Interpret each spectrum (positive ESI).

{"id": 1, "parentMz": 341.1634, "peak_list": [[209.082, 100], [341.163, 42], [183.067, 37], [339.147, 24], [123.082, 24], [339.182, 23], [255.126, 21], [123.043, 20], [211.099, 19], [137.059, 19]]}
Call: Formula candidates: C14H29O7S+ 0.20. RT 789 s.

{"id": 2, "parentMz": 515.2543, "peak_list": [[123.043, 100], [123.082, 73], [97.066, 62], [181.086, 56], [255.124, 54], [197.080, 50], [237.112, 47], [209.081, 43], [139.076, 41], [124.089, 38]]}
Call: Not annotated. RT 610 s.

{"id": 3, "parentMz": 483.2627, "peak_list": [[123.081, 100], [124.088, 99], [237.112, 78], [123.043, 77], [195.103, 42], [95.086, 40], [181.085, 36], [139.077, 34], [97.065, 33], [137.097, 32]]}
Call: Low-mass fragments fit 95.086 C7H11+. RT 623 s.

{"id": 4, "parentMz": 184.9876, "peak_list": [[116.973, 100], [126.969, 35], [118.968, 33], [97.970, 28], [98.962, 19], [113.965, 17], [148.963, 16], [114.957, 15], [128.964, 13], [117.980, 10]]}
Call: Likely inorganic or metal-containing ion. RT 799 s.

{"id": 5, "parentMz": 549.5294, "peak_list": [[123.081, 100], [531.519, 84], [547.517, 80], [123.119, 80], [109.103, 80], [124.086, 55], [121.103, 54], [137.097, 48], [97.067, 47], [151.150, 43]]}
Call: Neutral losses: H2O to 531.519. RT 635 s.

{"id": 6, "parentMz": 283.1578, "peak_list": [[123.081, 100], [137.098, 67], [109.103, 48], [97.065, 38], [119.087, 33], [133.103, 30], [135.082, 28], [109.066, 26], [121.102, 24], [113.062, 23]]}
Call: [M+H]+ of C15H22O5, probably artemisinin, CC1CCC2C(C)C(=O)OC3OC4(C)CCC1C32OO4. RT 626 s.
Assigned peaks: 135.082 C9H11O+; 121.102 C9H13+; 119.087 C9H11+; 109.103 C8H13+; 109.066 C7H9O+; 97.065 C6H9O+
Chance of each structure for C15H22O5 [M+H]+: artemisinin, CC1CCC2C(C)C(=O)OC3OC4(C)CCC1C32OO4, p=71%; CC1CCC2CC(=O)OC3(C)OC4(C)CCC1C23OO4, p=5%; CC1CCC23OOC(C)(O2)C2OC3(C1)C(C)C(=O)C2C, p=4%; CC1COC2OC3(C)CCC4C(C)C(=O)CC1C24OO3, p=3%; something else, p=17%

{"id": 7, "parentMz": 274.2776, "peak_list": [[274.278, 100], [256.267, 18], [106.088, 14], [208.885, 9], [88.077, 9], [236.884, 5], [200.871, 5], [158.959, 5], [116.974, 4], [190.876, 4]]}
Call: Neutral losses: H2O to 256.267. Low-mass fragments fit 88.077 C4H10NO+. RT 797 s.

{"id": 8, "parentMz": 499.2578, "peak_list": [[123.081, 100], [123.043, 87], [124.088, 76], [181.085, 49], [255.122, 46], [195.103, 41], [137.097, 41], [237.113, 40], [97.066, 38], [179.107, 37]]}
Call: Tentative composition C23H40NaO10+. RT 631 s.
Assigned peaks: 237.113 C13H17O4+; 195.103 C11H15O3+; 181.085 C10H13O3+; 179.107 C11H15O2+; 137.097 C9H13O+; 97.066 C6H9O+

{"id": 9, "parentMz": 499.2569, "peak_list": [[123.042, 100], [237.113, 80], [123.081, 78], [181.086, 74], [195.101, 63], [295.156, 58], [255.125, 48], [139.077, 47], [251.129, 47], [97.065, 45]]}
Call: Tentative composition C23H40NaO10+. RT 600 s.
Assigned peaks: 295.156 C16H23O5+; 255.125 C13H19O5+; 251.129 C14H19O4+; 237.113 C13H17O4+; 195.101 C11H15O3+; 181.086 C10H13O3+; 139.077 C8H11O2+; 97.065 C6H9O+

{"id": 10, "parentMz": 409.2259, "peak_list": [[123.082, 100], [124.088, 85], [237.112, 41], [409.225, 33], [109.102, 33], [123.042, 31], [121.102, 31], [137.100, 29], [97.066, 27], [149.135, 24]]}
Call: Low-mass fragments fit 121.102 C9H13+, 109.102 C8H13+, 97.066 C6H9O+. RT 641 s.

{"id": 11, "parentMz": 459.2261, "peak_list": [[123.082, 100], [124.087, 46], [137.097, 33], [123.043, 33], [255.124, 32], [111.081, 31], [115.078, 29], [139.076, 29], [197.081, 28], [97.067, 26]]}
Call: Low-mass fragments fit 137.097 C9H13O+. RT 645 s.

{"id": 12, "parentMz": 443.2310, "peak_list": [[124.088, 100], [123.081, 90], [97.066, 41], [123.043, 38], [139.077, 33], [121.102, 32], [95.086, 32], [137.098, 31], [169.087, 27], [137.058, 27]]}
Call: Low-mass fragments fit 121.102 C9H13+, 95.086 C7H11+. RT 655 s.

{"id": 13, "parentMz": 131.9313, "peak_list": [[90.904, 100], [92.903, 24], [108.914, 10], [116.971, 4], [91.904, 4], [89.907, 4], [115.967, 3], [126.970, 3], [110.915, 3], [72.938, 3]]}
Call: Likely inorganic or metal-containing ion. RT 797 s.

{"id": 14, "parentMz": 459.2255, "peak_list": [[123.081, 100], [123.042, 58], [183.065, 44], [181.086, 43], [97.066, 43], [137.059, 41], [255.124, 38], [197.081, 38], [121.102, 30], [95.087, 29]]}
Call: Low-mass fragments fit 121.102 C9H13+, 95.087 C7H11+. RT 600 s.

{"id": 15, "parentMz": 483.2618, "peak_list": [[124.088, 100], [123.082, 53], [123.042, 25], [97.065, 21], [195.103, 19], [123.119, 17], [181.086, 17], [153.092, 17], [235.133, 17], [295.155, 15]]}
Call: Unassigned. RT 654 s.

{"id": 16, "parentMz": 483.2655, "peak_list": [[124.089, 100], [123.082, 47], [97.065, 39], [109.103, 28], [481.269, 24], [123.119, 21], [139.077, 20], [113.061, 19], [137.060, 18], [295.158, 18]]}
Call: No annotation. RT 689 s.

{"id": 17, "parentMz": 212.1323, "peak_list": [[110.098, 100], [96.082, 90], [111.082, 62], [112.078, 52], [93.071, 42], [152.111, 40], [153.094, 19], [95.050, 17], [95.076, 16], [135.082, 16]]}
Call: Neutral losses: C2H4O2 to 152.111. RT 792 s.

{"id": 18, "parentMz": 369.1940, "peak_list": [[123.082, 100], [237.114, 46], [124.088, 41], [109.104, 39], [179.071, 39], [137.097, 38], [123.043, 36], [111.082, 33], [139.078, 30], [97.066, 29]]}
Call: Low-mass fragments fit 137.097 C9H13O+, 97.066 C6H9O+. RT 657 s.

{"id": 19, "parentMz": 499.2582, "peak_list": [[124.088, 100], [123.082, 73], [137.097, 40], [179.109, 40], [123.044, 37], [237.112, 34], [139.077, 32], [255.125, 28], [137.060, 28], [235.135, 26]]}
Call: Tentative composition C23H40NaO10+. RT 664 s.
Assigned peaks: 255.125 C13H19O5+; 237.112 C13H17O4+; 235.135 C14H19O3+; 137.097 C9H13O+; 137.060 C8H9O2+; 123.044 C7H7O2+

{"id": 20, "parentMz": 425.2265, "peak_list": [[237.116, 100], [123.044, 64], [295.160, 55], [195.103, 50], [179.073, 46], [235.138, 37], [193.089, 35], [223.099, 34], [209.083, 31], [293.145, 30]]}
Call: Formula candidates: C25H33N2O2S+ 0.12. RT 741 s.

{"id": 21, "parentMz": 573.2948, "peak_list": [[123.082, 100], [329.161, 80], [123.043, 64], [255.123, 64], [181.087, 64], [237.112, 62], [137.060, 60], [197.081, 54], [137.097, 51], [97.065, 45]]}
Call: Formula candidates: C28H45O12+ 0.14. RT 607 s.

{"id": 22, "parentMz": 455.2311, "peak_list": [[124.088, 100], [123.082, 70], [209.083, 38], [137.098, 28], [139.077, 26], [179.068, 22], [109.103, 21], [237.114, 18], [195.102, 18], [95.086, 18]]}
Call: Low-mass fragments fit 109.103 C8H13+, 95.086 C7H11+. RT 654 s.

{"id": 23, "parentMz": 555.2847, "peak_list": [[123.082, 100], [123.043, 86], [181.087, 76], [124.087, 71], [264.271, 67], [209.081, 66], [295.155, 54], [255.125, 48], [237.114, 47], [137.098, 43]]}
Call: Formula candidates: C25H47O11S+ 0.08. RT 627 s.

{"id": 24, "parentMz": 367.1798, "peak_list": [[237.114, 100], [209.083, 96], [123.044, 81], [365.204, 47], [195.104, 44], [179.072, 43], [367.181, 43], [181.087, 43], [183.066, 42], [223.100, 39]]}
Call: Formula candidates: C16H31O7S+ 0.34. RT 792 s.

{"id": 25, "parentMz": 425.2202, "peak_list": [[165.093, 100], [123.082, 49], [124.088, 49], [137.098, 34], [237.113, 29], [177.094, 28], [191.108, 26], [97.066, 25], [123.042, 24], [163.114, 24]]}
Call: Low-mass fragments fit 137.098 C9H13O+, 97.066 C6H9O+. RT 613 s.

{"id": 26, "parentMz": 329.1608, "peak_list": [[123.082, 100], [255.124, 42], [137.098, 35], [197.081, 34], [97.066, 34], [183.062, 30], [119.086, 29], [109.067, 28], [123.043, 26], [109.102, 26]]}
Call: Low-mass fragments fit 119.086 C9H11+, 109.102 C8H13+. RT 608 s.

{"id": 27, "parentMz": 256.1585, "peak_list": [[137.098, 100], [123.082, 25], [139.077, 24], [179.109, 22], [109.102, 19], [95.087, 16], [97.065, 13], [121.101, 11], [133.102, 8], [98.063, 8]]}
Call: Low-mass fragments fit 121.101 C9H13+, 109.102 C8H13+, 95.087 C7H11+. RT 669 s.

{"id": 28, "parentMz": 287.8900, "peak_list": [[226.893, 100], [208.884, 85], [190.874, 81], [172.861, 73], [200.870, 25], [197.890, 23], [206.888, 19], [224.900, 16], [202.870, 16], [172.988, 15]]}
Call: Likely inorganic or metal-containing ion. RT 809 s.

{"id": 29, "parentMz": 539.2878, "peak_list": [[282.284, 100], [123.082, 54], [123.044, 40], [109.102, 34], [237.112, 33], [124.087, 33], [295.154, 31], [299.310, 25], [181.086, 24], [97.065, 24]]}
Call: Low-mass fragments fit 109.102 C8H13+. RT 625 s.

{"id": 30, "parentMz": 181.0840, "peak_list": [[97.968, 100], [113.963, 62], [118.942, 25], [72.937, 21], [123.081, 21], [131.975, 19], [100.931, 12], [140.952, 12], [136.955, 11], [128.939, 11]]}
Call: Likely inorganic or metal-containing ion. RT 812 s.

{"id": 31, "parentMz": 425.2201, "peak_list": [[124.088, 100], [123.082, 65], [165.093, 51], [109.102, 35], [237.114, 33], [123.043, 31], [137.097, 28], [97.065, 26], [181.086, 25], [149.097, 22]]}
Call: Low-mass fragments fit 137.097 C9H13O+, 109.102 C8H13+. RT 644 s.

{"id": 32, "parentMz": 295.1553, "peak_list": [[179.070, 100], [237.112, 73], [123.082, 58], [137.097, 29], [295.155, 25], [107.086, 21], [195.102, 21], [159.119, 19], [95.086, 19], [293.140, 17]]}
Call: Tentative composition C14H24NaO5+. A better scan would help confirm this. RT 604 s.

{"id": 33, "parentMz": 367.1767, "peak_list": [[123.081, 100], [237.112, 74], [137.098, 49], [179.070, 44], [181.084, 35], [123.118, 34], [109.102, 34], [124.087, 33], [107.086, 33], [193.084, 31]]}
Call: Low-mass fragments fit 123.118 C9H15+, 109.102 C8H13+, 107.086 C8H11+. RT 633 s.

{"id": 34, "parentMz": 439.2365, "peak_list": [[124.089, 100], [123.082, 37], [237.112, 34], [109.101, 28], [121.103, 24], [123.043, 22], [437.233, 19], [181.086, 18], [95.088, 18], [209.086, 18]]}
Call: No confident match or formula. RT 666 s.

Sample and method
Species: Homo sapiens
Acquired on: maXis
Extract: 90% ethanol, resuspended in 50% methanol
Material: feces (swab extract)
Method: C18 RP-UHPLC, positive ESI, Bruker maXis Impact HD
Title: feeding study
